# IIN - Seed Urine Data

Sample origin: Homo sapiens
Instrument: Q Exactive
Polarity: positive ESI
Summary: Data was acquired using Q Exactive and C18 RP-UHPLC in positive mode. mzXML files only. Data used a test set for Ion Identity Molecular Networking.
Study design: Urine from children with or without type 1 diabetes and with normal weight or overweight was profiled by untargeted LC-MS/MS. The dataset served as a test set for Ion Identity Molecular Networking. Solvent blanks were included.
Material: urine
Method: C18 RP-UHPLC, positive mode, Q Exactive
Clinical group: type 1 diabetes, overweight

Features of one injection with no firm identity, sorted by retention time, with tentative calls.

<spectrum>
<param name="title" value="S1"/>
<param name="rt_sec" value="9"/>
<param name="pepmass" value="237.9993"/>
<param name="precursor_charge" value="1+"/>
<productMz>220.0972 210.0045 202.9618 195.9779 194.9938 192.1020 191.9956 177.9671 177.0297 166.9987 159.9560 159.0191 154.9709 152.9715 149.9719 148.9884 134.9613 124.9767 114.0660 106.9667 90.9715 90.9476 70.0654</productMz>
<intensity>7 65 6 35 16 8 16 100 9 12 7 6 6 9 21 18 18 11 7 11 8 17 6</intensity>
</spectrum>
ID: Reads as inorganic or metal-containing ion.

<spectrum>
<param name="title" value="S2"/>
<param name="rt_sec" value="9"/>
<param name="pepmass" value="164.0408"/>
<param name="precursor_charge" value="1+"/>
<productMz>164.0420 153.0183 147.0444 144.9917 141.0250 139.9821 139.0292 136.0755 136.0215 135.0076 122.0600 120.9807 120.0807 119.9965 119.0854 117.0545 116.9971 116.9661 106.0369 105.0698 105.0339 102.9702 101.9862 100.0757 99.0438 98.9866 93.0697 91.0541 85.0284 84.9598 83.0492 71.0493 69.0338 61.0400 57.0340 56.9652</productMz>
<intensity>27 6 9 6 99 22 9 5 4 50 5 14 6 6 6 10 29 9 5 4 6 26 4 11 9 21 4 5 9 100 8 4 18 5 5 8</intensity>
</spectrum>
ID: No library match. No formula scored well. By mass alone: 99.0438 C5H7O2+.

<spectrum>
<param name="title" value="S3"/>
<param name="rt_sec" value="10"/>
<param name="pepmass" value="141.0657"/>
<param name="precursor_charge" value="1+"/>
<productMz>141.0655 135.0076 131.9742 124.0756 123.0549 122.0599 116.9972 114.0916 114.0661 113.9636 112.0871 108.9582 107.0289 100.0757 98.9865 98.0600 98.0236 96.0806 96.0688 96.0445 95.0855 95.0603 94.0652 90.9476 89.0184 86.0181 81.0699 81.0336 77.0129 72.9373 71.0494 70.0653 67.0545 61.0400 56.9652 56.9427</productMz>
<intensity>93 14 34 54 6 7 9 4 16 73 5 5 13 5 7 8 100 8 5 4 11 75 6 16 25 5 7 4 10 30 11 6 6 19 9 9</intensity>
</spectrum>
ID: Likely formula C6H8N2O2 ([M+H]+, ion C6H9N2O2+).

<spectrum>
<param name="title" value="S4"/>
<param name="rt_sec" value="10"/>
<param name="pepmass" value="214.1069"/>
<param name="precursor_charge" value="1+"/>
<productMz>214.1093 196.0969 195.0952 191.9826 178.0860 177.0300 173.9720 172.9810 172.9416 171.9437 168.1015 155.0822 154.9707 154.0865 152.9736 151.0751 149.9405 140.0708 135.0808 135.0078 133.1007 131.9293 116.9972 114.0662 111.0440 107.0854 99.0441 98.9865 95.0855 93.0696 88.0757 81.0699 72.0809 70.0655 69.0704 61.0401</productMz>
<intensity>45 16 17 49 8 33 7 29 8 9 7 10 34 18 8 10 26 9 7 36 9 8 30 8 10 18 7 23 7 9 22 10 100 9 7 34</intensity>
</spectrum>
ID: Best ion formula, uncertain: C10H16NO4+.

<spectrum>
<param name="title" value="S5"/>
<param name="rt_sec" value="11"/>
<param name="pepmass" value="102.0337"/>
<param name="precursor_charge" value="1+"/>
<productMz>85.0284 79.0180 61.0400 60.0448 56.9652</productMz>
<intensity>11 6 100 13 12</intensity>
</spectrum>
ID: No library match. No formula scored well.

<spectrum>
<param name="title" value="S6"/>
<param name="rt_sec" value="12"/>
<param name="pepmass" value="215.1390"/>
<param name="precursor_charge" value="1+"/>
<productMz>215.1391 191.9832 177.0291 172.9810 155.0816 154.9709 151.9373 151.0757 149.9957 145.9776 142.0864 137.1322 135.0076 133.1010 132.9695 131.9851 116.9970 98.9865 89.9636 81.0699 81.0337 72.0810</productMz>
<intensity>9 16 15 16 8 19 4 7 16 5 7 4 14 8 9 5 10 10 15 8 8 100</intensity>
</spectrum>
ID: Best ion formula, uncertain: C10H19N2O3+. This scan alone may not settle the call. Much of the strong signal is not assigned to this ion.

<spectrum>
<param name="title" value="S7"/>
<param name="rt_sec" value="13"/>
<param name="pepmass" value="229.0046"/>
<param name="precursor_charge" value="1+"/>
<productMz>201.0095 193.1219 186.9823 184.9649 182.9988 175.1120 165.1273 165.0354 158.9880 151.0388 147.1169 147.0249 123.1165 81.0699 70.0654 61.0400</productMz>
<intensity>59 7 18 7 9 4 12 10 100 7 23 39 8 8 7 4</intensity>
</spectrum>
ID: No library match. No formula scored well. Losses from the precursor: CO to 201.0095.

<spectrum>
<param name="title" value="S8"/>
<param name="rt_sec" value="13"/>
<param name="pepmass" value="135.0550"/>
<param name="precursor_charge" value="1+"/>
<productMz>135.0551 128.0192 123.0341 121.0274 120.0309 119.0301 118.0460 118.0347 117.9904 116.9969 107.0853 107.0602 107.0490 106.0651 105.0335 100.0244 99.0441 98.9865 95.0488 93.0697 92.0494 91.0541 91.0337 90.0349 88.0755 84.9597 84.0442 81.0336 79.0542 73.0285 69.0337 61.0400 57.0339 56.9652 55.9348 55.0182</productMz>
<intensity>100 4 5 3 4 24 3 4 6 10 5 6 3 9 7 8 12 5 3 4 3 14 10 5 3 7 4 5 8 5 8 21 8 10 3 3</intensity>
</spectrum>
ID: Best ion formula, uncertain: C7H7N2O+.

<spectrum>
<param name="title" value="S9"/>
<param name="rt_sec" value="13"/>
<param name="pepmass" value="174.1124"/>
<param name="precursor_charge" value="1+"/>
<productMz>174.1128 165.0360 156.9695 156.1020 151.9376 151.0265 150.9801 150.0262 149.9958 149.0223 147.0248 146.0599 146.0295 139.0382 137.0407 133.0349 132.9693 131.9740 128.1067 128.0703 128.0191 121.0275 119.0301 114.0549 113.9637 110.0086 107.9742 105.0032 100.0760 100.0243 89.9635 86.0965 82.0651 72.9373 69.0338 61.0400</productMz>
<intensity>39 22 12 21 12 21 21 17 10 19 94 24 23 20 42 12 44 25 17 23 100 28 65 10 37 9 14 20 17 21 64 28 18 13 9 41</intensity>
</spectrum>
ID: The ion is C8H16NO3+. Much of the strong signal is not assigned to this ion.

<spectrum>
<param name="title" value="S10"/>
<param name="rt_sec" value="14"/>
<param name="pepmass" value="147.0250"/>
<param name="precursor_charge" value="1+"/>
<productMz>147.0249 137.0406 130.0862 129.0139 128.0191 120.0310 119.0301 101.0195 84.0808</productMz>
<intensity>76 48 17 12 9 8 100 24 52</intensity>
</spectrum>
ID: Reads as magnesium adduct ion (MgC2H7N2O4+).

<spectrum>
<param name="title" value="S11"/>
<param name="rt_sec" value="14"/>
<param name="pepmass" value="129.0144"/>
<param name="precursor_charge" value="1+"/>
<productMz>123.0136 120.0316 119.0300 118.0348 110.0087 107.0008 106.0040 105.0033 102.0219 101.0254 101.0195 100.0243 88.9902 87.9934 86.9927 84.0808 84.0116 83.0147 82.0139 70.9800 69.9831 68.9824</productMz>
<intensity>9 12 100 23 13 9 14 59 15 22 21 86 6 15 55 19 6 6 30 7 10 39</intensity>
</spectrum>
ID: Reads as magnesium adduct ion (MgC2H5N2O3+).

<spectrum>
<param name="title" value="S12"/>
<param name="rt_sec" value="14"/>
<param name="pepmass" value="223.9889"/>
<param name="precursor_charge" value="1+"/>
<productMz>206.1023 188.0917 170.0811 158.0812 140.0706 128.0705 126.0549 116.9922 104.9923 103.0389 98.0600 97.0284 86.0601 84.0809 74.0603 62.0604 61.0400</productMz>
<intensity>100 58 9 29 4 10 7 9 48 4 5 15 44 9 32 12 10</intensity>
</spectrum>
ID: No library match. No formula scored well.

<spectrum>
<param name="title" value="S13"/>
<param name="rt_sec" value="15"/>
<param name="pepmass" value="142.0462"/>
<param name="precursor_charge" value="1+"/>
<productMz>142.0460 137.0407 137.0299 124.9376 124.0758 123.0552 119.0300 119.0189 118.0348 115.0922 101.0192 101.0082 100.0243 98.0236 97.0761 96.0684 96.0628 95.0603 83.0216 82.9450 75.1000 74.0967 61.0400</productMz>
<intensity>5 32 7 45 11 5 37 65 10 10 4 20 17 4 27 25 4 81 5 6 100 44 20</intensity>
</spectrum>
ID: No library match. No formula scored well.

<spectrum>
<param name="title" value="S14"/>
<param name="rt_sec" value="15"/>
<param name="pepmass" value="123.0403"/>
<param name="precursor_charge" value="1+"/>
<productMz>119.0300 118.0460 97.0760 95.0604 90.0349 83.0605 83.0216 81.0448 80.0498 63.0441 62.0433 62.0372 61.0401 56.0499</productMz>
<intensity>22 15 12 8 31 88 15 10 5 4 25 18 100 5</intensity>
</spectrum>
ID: Reads as magnesium adduct ion (MgC4H7N2O+). This scan alone may not settle the call.

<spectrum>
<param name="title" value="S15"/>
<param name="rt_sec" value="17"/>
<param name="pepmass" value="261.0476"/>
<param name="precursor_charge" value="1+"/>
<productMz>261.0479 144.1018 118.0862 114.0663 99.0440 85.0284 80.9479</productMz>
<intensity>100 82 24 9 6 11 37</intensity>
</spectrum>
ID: Best ion formula, uncertain: C7H14KN2O6+. Another ion of the same compound would help confirm this.

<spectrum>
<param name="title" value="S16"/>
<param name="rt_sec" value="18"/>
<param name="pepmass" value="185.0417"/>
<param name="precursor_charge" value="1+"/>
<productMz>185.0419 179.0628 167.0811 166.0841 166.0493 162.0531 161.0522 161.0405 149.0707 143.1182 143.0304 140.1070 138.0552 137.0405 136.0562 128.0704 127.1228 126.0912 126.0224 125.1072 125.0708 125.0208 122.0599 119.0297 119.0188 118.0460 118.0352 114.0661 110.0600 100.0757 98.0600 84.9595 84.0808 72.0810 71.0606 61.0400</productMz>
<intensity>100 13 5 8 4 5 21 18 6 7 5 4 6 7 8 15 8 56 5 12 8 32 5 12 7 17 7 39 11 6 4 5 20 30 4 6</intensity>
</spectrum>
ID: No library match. No formula scored well. Losses from the precursor: C2H4O2 to 125.0208. By mass alone: 114.0661 C4H8N3O+.
